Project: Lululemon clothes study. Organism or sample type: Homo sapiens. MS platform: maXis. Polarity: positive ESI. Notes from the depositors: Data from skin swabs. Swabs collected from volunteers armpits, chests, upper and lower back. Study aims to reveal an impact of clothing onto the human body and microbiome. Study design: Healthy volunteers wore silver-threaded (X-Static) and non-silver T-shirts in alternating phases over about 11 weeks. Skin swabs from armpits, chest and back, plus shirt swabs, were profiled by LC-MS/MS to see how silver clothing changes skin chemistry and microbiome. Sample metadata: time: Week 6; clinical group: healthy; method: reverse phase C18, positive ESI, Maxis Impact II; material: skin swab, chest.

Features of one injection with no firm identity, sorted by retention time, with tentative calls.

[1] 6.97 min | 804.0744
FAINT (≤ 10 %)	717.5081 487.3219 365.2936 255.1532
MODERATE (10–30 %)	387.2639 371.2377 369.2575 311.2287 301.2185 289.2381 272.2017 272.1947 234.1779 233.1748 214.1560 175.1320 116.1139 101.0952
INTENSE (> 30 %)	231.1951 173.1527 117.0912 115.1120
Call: No formula scored well. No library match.

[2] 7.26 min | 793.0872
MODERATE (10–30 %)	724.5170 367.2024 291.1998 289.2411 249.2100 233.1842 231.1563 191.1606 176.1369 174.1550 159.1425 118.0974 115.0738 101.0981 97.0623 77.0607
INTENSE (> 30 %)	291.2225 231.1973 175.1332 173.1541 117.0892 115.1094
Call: Fragments with one fitting formula: 118.0974 C4H12N3O+, 77.0607 C3H9O2+. No formula scored well. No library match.

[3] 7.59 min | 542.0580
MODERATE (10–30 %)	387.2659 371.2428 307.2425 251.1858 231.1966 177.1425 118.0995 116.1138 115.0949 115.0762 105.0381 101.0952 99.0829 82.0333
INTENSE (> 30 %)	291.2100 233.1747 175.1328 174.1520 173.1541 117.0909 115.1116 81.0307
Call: Fragments with one fitting formula: 118.0995 C4H12N3O+. No formula scored well. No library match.

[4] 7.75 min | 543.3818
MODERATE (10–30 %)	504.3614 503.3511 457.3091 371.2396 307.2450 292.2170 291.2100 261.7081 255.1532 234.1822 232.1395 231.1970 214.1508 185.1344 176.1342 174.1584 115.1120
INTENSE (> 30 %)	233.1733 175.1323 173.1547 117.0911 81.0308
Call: Tentative formulas, best first: C29H55N2O5S+ (score 0.12, explains 92%). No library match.

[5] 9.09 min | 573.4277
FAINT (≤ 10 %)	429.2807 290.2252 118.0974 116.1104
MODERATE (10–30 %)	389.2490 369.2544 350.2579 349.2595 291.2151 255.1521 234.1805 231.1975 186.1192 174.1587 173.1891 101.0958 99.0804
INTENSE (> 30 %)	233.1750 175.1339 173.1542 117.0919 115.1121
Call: Fragments with one fitting formula: 174.1587 C8H20N3O+, 173.1891 C11H25O+. No formula scored well. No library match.

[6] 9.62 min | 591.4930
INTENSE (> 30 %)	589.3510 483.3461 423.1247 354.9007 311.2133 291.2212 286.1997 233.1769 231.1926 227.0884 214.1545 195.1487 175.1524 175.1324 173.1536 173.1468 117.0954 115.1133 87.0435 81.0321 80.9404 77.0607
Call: Fragments with one fitting formula: 87.0435 C4H7O2+, 77.0607 C3H9O2+. No formula scored well. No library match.
